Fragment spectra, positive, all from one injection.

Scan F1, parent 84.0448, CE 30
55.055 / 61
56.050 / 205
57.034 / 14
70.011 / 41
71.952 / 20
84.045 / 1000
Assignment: Losses from the precursor: CO to 56.050. Low-mass fragments fit 57.034 C3H5O+. Formula: undetermined. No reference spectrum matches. Retention 23.5 min.

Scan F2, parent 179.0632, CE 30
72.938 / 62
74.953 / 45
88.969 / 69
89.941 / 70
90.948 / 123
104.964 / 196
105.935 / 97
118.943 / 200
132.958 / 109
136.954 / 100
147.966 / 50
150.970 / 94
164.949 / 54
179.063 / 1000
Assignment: Likely inorganic or metal-containing ion. Retention 23.4 min.

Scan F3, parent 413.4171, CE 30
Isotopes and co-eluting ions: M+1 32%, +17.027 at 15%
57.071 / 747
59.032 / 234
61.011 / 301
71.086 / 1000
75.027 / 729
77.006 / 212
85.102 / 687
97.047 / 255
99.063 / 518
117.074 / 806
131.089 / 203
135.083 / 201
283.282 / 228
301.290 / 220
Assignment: Low-mass fragments fit 85.102 C6H13+, 71.086 C5H11+. Formula: undetermined. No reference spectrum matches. Retention 23.4 min.

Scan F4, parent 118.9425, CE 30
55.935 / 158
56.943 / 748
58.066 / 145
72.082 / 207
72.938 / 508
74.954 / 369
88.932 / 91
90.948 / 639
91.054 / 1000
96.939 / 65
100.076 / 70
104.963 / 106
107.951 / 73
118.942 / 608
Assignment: Reads as iron adduct ion (FeCH3O3+). Retention 23.4 min.

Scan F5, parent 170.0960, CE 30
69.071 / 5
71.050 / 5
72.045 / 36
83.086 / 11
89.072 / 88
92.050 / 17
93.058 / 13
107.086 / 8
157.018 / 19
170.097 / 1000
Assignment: The ion is C12H12N+. Retention 23.4 min.

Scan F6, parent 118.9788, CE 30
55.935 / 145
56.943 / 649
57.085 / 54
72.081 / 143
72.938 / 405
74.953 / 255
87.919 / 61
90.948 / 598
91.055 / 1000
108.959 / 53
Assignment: Likely inorganic or metal-containing ion. Retention 23.5 min.

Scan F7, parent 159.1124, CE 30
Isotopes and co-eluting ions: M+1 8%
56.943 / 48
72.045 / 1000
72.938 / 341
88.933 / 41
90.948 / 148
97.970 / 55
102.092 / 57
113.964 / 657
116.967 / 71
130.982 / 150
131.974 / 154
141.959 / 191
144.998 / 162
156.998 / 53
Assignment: Likely formula C7H14N2O2 ([M+H]+, ion C7H15N2O2+). Retention 23.5 min.

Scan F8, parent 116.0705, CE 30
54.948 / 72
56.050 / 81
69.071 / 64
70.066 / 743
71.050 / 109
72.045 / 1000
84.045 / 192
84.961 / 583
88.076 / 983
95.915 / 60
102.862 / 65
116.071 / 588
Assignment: Likely formula C5H9NO2 ([M+H]+, ion C5H10NO2+). Retention 23.5 min.
Assigned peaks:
- 56.050 = C3H6N+
- 70.066 = C4H8N+
- 71.050 = C4H7O+
- 72.045 = C3H6NO+
- 84.045 = C4H6NO+
- 88.076 = C4H10NO+
- 116.071 = C5H10NO2+ precursor

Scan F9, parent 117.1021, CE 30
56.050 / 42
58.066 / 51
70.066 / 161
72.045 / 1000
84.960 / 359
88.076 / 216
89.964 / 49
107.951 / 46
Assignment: Likely formula C5H12N2O ([M+H]+, ion C5H13N2O+). The spectrum may be mixed. Retention 23.5 min.
Chance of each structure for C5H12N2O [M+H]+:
- Tetramethylurea, CN(C)C(=O)N(C)C, p=0.53
- 3-amino-N,N-dimethylpropanamide, CN(C)C(=O)CCN, p=0.03
- none of these, p=0.44
Assigned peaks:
- 56.050 = C3H6N+
- 58.066 = C3H8N+
- 70.066 = C4H8N+
- 72.045 = C3H6NO+
- 88.076 = C4H10NO+

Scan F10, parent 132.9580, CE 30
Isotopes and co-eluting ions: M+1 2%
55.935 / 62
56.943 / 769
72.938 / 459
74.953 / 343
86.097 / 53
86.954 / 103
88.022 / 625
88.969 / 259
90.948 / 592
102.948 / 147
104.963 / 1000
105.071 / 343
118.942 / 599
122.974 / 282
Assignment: Likely inorganic or metal-containing ion. Retention 23.4 min.

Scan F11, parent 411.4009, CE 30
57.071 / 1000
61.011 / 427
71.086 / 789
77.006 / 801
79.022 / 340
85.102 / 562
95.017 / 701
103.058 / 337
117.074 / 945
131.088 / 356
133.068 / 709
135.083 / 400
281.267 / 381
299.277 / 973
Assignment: Low-mass fragments fit 85.102 C6H13+, 71.086 C5H11+. Formula: undetermined. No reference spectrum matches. Retention 23.4 min.

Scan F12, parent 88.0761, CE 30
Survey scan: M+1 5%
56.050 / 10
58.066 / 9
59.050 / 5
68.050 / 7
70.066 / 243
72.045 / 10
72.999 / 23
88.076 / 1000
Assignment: The ion is C4H10NO+. Retention 23.5 min.
Chance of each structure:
- Diethanolamine, OCCNCCO as [M+H-H2O]+, p=0.28
- 1,2-dimethylaziridin-2-ol, CN1CC1(C)O as [M+H]+, p=0.05
- 2-(1-Aziridinyl)ethanol, OCCN1CC1 as [M+H]+, p=0.04
- none of these, p=0.63
Assigned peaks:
- 56.050 = C3H6N+
- 70.066 = C4H8N+
- 72.045 = C3H6NO+
- 88.076 = C4H10NO+ precursor

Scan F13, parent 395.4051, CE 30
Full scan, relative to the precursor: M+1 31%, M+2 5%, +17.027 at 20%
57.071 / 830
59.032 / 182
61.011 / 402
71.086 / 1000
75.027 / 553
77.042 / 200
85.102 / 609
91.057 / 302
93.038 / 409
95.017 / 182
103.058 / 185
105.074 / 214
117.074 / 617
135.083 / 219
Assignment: Low-mass fragments fit 85.102 C6H13+, 71.086 C5H11+. Formula: undetermined. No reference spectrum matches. Retention 23.4 min.

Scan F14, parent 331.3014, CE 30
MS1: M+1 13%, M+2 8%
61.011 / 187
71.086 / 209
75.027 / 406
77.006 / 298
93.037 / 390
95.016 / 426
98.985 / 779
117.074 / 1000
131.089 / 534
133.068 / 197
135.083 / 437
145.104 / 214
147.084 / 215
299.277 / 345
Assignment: Losses from the precursor: CH4O to 299.277. Low-mass fragments fit 71.086 C5H11+. Formula: undetermined. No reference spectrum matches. Retention 23.5 min.

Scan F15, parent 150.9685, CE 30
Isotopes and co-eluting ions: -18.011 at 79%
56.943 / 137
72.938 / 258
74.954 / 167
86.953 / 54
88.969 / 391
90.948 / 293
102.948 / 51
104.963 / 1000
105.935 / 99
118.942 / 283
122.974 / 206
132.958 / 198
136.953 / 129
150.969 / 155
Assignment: Likely inorganic or metal-containing ion. Retention 23.4 min.

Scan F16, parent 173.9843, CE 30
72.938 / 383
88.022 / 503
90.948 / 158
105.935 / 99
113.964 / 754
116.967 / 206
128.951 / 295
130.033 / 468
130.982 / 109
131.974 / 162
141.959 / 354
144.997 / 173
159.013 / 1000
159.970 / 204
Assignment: Likely inorganic or metal-containing ion. Retention 23.5 min.

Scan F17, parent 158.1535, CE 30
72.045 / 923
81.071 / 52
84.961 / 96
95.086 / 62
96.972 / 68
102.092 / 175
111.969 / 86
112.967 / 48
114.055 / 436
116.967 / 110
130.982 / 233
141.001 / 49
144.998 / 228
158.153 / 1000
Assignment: Likely formula C9H19NO ([M+H]+, ion C9H20NO+). Retention 23.4 min.

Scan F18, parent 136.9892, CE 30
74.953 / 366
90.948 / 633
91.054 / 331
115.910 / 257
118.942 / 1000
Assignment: Likely inorganic or metal-containing ion. Retention 23.5 min.

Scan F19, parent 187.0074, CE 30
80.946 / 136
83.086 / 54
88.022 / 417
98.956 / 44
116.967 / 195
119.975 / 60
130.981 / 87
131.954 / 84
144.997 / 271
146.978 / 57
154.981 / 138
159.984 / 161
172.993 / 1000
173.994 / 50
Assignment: Losses from the precursor: CH4O to 154.981, C2H2O to 144.997. Formula: undetermined. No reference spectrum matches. Retention 23.5 min.

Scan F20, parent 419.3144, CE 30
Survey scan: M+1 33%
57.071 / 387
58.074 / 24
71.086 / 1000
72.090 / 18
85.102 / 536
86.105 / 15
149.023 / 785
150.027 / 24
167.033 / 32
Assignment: Low-mass fragments fit 85.102 C6H13+, 71.086 C5H11+. Formula: undetermined. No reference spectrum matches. Retention 23.5 min.

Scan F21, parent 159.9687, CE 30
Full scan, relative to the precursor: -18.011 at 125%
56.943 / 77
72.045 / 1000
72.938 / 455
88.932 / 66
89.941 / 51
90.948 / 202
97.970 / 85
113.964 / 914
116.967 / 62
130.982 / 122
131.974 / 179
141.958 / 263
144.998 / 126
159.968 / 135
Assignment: Likely inorganic or metal-containing ion. Retention 23.5 min.

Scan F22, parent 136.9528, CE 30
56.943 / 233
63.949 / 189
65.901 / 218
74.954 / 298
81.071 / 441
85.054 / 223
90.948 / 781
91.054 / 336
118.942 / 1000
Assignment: Reads as iron adduct ion (FeCH5O4+). Retention 23.4 min.

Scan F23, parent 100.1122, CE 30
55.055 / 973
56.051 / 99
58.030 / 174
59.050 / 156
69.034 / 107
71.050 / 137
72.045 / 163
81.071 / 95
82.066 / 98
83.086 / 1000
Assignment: The ion is C6H14N+. Likely class: Organonitrogen compounds. A better scan would help confirm this. Retention 23.5 min.
Assigned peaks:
- 55.055 = C4H7+
- 56.051 = C3H6N+
- 83.086 = C6H11+

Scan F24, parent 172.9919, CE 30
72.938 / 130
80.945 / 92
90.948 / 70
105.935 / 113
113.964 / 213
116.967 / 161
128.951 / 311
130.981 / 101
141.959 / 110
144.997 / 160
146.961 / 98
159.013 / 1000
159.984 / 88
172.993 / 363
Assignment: Likely inorganic or metal-containing ion. Retention 23.4 min.

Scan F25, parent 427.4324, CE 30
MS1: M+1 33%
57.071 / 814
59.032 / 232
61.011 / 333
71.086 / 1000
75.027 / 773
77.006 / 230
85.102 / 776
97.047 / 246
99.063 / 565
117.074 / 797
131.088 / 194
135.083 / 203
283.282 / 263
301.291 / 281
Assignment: Low-mass fragments fit 85.102 C6H13+, 71.086 C5H11+, 57.071 C4H9+. Formula: undetermined. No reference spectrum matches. Retention 23.5 min.

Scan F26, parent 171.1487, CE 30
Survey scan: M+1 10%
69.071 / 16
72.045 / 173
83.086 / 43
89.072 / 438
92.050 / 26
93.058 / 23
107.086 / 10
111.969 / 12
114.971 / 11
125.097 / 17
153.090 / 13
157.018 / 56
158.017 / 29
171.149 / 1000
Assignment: [M+H]+ of C9H18N2O; best candidate, uncertain: 3-Cyclohexyl-1,1-dimethylurea, CN(C)C(=O)NC1CCCCC1. Retention 23.5 min.
Chance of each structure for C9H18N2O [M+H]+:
- 3-Cyclohexyl-1,1-dimethylurea, CN(C)C(=O)NC1CCCCC1, p=0.64
- none of these, p=0.36
Assigned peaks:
- 72.045 = C3H6NO+
- 83.086 = C6H11+
- 89.072 = C3H9N2O+
- 92.050 = C6H6N+
- 171.149 = C9H19N2O+ precursor

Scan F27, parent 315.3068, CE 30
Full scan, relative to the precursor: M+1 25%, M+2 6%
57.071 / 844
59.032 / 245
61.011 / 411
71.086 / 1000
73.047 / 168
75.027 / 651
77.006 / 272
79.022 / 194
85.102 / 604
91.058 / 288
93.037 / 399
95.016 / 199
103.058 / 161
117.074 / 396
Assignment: Low-mass fragments fit 85.102 C6H13+, 71.086 C5H11+. Formula: undetermined. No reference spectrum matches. Retention 23.5 min.

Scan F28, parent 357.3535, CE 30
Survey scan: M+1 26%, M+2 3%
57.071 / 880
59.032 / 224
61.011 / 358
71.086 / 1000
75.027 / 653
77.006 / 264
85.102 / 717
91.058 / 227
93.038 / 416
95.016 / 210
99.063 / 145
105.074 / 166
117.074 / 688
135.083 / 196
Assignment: Low-mass fragments fit 85.102 C6H13+, 71.086 C5H11+. Formula: undetermined. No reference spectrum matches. Retention 23.5 min.

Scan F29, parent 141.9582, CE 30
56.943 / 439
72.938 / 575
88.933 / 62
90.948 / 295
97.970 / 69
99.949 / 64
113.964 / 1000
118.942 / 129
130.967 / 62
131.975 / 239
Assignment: Likely inorganic or metal-containing ion. Retention 23.5 min.

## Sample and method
Species: Homo sapiens
MS platform: Agilent 6545 QTOF
Preparation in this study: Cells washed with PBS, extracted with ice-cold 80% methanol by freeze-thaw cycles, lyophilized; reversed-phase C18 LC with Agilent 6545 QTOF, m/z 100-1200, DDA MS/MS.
Material: breast cancer cells
Extract: 80% methanol
Strain: MDA-MB-231
Genotype: control (empty vector)
Run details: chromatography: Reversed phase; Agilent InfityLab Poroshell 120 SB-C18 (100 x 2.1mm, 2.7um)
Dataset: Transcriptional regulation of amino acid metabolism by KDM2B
